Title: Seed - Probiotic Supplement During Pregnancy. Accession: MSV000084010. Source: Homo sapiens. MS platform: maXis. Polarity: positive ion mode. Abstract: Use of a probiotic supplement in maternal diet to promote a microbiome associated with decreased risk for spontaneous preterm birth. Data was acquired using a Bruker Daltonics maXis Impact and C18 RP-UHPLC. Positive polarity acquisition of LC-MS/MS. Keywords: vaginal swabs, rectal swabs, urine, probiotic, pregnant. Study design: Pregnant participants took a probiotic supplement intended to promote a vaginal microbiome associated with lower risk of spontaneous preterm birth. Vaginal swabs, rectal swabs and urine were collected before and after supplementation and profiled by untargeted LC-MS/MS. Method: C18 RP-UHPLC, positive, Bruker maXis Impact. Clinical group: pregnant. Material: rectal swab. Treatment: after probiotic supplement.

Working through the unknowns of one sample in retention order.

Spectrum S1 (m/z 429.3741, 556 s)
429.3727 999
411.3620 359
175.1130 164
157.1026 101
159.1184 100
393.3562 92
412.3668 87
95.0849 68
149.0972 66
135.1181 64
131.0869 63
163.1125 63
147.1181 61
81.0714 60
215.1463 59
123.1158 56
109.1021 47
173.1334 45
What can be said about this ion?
[M+H]+ of C29H48O2; a weak lead is CCC(CCC(C)C1CCC2C3C(=O)C=C4CC(O)CCC4(C)C3CCC12C)C(C)C or something close to it. Likely class: Steroids and steroid derivatives.
Assigned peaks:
81.0714 C6H9+
95.0849 C7H11+
109.1021 C8H13+
123.1158 C9H15+
131.0869 C10H11+
135.1181 C10H15+
147.1181 C11H15+
149.0972 C10H13O+
157.1026 C12H13+
159.1184 C12H15+
163.1125 C11H15O+
173.1334 C13H17+
175.1130 C12H15O+
393.3562 C29H45+ (2 H2O lost)
411.3620 C29H47O+ (H2O lost)
429.3727 precursor
Chance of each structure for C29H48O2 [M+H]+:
CCC(CCC(C)C1CCC2C3C(=O)C=C4CC(O)CCC4(C)C3CCC12C)C(C)C (0.24)
6alpha-hydroxystigmast-4-en-3-one, CCC(CCC(C)C1CCC2C3CC(O)C4=CC(=O)CCC4(C)C3CCC12C)C(C)C (0.10)
CCC(CCC(C)C1CCC2C3C(C=O)=C4CC(O)CCC4(C)C3CCC12C)C(C)C (0.05)
other (0.61)

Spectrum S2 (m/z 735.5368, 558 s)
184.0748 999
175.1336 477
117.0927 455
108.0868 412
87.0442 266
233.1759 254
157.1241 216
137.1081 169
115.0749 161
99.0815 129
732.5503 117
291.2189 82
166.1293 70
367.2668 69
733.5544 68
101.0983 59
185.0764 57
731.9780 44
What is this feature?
Fragments with one fitting formula: 137.1081 C8H13N2+, 87.0442 C4H7O2+. No formula scored well. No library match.

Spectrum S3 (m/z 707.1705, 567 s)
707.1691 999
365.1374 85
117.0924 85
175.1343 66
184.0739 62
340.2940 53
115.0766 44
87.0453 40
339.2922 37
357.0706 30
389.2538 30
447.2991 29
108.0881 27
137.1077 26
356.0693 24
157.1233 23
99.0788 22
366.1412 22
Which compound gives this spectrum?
Reads as siloxane background ion. This scan alone may not settle the call.

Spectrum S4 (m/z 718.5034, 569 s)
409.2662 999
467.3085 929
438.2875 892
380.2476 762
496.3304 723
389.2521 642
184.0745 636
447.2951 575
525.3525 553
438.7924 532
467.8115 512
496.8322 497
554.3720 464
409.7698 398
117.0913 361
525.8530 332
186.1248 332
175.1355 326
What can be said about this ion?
Formula candidates: C38H73NO9P+ 0.13. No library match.

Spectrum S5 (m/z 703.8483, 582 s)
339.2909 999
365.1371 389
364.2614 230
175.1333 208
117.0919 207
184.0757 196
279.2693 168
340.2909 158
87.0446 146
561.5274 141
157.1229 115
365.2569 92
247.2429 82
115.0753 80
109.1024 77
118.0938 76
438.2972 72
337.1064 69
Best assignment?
Fragments with one fitting formula: 109.1024 C8H13+, 87.0446 C4H7O2+. No formula scored well. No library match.

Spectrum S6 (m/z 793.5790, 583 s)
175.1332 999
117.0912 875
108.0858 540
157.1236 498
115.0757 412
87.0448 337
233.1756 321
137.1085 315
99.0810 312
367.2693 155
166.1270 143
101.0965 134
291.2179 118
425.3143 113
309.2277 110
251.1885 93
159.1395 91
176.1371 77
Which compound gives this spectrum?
Fragments with one fitting formula: 137.1085 C8H13N2+, 87.0448 C4H7O2+. No formula scored well. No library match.

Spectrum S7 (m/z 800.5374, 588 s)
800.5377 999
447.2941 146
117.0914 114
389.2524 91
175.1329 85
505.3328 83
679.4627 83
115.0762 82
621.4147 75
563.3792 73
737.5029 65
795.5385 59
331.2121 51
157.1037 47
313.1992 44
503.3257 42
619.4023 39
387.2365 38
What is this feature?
No formula scored well. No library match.

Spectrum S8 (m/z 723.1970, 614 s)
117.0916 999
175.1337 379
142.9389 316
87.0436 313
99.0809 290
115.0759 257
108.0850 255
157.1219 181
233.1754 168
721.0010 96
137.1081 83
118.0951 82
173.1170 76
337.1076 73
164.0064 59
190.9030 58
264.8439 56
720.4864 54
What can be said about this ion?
Fragments with one fitting formula: 137.1081 C8H13N2+, 87.0436 C4H7O2+. No formula scored well. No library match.
